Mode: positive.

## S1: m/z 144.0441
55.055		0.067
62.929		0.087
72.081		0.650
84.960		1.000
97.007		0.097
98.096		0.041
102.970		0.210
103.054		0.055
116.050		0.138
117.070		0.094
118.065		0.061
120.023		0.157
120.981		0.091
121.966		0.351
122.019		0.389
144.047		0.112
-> The ion is C9H6NO+. This ion alone may not settle the call. Much of the strong signal is not assigned to this ion. Retention time: 1.5 min.

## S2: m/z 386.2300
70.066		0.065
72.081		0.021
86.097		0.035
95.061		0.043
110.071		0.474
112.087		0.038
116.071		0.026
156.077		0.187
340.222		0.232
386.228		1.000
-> Best ion formula, uncertain: C18H32N3O6+. Class: Carboxylic acids and derivatives. Confidence 0.89. Retention time: 1.7 min.
Annotated peaks: m/z 386.228 C18H32N3O6+ (precursor) | m/z 340.222 C17H30N3O4+ (CH2O2 lost) | m/z 156.077 C6H10N3O2+ | m/z 116.071 C5H10NO2+ | m/z 112.087 C5H10N3+ | m/z 110.071 C5H8N3+ | m/z 95.061 C5H7N2+ | m/z 86.097 C5H12N+ | m/z 72.081 C4H10N+ | m/z 70.066 C4H8N+

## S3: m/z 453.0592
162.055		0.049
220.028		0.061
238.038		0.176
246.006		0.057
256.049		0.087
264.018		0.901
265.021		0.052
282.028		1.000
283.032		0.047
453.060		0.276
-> Tentative formulas, best first: C18H17N2O10S+ 0.38. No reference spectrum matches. Retention time: 1.6 min.

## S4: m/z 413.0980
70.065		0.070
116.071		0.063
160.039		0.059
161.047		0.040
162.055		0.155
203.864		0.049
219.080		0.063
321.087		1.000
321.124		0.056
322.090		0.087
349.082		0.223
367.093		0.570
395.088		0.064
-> Mass differences fit CH2O2 to 367.093, CH2O2 + H2O to 349.082. Tentative formulas, best first: C20H17N2O8+ 0.87. If right, neutral C20H16N2O8, [M+H]+. Assuming C20H17N2O8+: peaks explained: 395.088 C20H15N2O7+, 367.093 C19H15N2O6+, 349.082 C19H13N2O5+, 321.087 C18H13N2O4+, 219.080 C16H11O+, 162.055 C9H8NO2+, 160.039 C9H6NO2+, 70.065 C4H8N+. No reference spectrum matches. Retention time: 1.7 min.

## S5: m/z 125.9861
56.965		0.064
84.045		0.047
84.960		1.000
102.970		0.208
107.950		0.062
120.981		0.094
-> Probably not a sample metabolite as such: calcium adduct ion, CaC3H4NO2+. Confidence 0.65. Retention time: 1.6 min.

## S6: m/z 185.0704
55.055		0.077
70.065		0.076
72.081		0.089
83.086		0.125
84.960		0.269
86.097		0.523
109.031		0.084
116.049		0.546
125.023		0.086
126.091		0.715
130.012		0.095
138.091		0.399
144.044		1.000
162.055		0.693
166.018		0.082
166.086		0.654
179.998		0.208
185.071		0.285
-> By mass alone: 116.049 C8H6N+, 72.081 C4H10N+, 70.065 C4H8N+, 55.055 C4H7+. No formula scored well. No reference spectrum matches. Retention time: 1.7 min.

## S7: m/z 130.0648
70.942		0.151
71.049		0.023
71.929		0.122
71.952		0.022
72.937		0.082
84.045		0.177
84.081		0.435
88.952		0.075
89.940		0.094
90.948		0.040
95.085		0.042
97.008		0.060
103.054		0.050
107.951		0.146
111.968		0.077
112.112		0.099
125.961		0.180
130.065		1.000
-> Best ion formula, uncertain: C9H8N+. This spectrum alone may not be enough to confirm it. Much of the strong signal is not assigned to this ion. Retention time: 1.7 min.

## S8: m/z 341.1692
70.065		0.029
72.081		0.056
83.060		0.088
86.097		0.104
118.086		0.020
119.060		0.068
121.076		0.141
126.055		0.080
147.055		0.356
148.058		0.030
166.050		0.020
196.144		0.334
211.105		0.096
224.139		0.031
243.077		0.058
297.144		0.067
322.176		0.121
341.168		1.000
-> By mass alone: 126.055 C6H8NO2+, 121.076 C7H9N2+, 119.060 C7H7N2+, 118.086 C5H12NO2+, 86.097 C5H12N+, 83.060 C4H7N2+, 72.081 C4H10N+, 70.065 C4H8N+. Possible markers: 86.097 (leucine or isoleucine immonium). No formula scored well. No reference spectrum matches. Retention time: 1.7 min.

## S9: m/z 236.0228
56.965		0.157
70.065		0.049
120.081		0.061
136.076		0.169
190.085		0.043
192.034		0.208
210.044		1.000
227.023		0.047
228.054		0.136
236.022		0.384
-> Probably not a sample metabolite as such: calcium adduct ion, CaC9H10NO4+. Confidence 0.58. Retention time: 1.5 min.

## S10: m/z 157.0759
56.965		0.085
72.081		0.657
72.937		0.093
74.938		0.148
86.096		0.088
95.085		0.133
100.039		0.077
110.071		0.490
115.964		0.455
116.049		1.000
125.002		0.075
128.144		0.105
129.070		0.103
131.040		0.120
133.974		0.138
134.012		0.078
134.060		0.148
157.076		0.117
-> By mass alone: 129.070 C10H9+, 116.049 C8H6N+, 95.085 C7H11+. No formula scored well. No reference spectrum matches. Retention time: 1.6 min.

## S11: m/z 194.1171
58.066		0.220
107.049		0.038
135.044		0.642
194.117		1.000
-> [M]+ of C11H16NO2; a weak lead is (4-carboxyphenyl)methyl-trimethylazanium, C[N+](C)(C)Cc1ccc(C(=O)O)cc1 or something close to it. Confidence 0.52. Retention time: 1.7 min.
Chance of each structure for C11H16NO2 [M]+: (4-carboxyphenyl)methyl-trimethylazanium, C[N+](C)(C)Cc1ccc(C(=O)O)cc1, p=0.35 | (3-carboxyphenyl)methyl-trimethylazanium, C[N+](C)(C)Cc1cccc(C(=O)O)c1, p=0.06 | none of these, p=0.59
Annotated peaks: m/z 194.117 C11H16NO2+ (precursor) | m/z 135.044 C8H7O2+ (C3H9N lost) | m/z 107.049 C7H7O+ (C4H9NO lost) | m/z 58.066 C3H8N+

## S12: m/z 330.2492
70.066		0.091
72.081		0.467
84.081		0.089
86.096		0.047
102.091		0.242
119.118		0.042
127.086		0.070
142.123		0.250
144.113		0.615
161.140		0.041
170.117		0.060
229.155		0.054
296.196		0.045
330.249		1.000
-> Best ion formula, uncertain: C15H32N5O3+. Class: Carboxylic acids and derivatives. Confidence 0.75. Retention time: 1.5 min.
Annotated peaks: m/z 330.249 C15H32N5O3+ (precursor) | m/z 229.155 C11H21N2O3+ | m/z 170.117 C9H16NO2+ | m/z 161.140 C6H17N4O+ | m/z 144.113 C6H14N3O+ | m/z 142.123 C8H16NO+ | m/z 127.086 C6H11N2O+ | m/z 119.118 C5H15N2O+ | m/z 102.091 C5H12NO+ | m/z 86.096 C5H12N+ | m/z 84.081 C5H10N+ | m/z 72.081 C4H10N+ | m/z 70.066 C4H8N+

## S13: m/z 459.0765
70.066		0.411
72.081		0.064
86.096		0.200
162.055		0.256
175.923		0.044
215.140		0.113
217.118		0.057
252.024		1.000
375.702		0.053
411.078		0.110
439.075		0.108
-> By mass alone: 86.096 C5H12N+, 72.081 C4H10N+, 70.066 C4H8N+. Possible markers: 86.096 (leucine or isoleucine immonium), 70.066 (proline immonium). Tentative formulas, best first: C15H21N2NaO11P+ 0.21. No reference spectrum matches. Retention time: 1.7 min.

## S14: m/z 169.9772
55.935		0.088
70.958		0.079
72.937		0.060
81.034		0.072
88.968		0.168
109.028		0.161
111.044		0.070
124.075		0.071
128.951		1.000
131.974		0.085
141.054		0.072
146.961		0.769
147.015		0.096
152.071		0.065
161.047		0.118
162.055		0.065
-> Likely inorganic or metal-containing ion. Confidence 0.80. Retention time: 1.6 min.

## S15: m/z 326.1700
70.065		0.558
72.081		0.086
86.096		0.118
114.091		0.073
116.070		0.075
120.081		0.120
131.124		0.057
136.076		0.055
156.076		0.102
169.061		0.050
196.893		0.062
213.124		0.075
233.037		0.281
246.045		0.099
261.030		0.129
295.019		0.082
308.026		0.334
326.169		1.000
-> Best ion formula, uncertain: C15H24N3O5+. This scan alone may not settle the call. Confidence 0.77. Retention time: 1.6 min.
Annotated peaks: m/z 326.169 C15H24N3O5+ (precursor) | m/z 213.124 C10H17N2O3+ | m/z 169.061 C7H9N2O3+ | m/z 156.076 C6H10N3O2+ | m/z 136.076 C8H10NO+ | m/z 120.081 C8H10N+ | m/z 116.070 C5H10NO2+ | m/z 114.091 C6H12NO+ | m/z 86.096 C5H12N+ | m/z 72.081 C4H10N+ | m/z 70.065 C4H8N+

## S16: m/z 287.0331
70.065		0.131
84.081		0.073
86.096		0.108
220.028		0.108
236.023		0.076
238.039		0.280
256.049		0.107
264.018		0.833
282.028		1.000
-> By mass alone: 86.096 C5H12N+, 84.081 C5H10N+, 70.065 C4H8N+. No formula scored well. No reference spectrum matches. Retention time: 1.6 min.

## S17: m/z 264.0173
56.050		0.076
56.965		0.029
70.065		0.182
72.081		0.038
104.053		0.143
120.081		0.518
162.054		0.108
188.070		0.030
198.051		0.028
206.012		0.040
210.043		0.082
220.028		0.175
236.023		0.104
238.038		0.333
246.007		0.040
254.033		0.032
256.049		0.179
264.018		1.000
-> Mass differences fit CO to 236.023, CO2 to 220.028. By mass alone: 70.065 C4H8N+, 56.050 C3H6N+. Possible markers: 70.065 (proline immonium). No formula scored well. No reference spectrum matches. Retention time: 1.6 min.

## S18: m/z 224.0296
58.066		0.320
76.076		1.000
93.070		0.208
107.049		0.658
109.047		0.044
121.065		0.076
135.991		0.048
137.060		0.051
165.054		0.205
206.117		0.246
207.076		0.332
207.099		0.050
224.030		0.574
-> No formula scored well. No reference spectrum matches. Retention time: 1.5 min.

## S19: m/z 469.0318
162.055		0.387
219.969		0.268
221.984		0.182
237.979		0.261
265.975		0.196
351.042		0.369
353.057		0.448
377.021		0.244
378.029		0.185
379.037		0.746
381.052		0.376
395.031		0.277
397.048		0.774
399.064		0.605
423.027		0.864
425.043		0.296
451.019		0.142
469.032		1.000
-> Mass differences fit CO2 to 425.043, CH2O2 to 423.027, C2H2O3 to 395.031. No formula scored well. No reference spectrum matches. Retention time: 1.6 min.

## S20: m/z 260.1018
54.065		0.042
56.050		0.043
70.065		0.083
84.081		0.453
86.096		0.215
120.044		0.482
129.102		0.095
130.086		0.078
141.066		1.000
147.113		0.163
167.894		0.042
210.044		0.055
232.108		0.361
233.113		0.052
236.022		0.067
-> Mass differences fit CO to 232.108. By mass alone: 147.113 C6H15N2O2+, 141.066 C6H9N2O2+, 130.086 C6H12NO2+, 129.102 C6H13N2O+, 86.096 C5H12N+, 84.081 C5H10N+, 70.065 C4H8N+. Possible markers: 86.096 (leucine or isoleucine immonium), 84.081 (lysine or pipecolate immonium). Tentative formulas, best first: C13H14N3O3+ 0.40. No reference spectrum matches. Retention time: 1.6 min.

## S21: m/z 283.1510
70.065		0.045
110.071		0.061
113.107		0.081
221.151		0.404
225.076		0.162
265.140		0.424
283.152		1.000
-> Mass differences fit H2O to 265.140. By mass alone: 113.107 C6H13N2+, 110.071 C5H8N3+, 70.065 C4H8N+. No formula scored well. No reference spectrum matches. Retention time: 1.5 min.

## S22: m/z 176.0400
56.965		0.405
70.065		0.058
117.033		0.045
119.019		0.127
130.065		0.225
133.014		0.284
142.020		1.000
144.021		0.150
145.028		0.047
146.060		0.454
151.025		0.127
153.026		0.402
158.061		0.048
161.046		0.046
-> By mass alone: 130.065 C9H8N+. Possible markers: 130.065 (indole methylene). No formula scored well. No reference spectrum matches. Retention time: 1.7 min.

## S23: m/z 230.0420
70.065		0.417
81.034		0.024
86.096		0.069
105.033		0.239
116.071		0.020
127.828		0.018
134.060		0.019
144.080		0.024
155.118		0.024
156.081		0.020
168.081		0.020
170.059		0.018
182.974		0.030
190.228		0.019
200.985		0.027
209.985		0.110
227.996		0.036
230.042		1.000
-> Best ion formula, uncertain: C10H9NNaO4+. This ion alone may not settle the call. Retention time: 1.5 min.

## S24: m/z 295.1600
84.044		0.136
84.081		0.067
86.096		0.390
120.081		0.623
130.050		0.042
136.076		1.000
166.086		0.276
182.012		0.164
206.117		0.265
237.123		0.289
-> By mass alone: 136.076 C8H10NO+, 120.081 C8H10N+, 86.096 C5H12N+, 84.081 C5H10N+, 84.044 C4H6NO+. Possible markers: 136.076 (tyrosine immonium), 120.081 (phenylalanine immonium), 86.096 (leucine or isoleucine immonium). No formula scored well. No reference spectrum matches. Retention time: 1.6 min.

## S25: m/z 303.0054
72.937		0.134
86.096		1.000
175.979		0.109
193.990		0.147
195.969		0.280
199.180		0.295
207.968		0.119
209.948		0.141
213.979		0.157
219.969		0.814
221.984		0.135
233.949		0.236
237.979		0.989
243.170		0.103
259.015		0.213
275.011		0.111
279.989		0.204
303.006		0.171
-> Likely inorganic or metal-containing ion. Confidence 0.80. Retention time: 1.6 min.

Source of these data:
Sample origin: Homo sapiens
Instrument: Q Exactive
Preparation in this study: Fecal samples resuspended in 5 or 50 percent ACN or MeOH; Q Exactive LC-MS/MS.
Extract: 50% methanol
Material: feces
Study: Fecal characterization test dataset
Tags: feces
MassIVE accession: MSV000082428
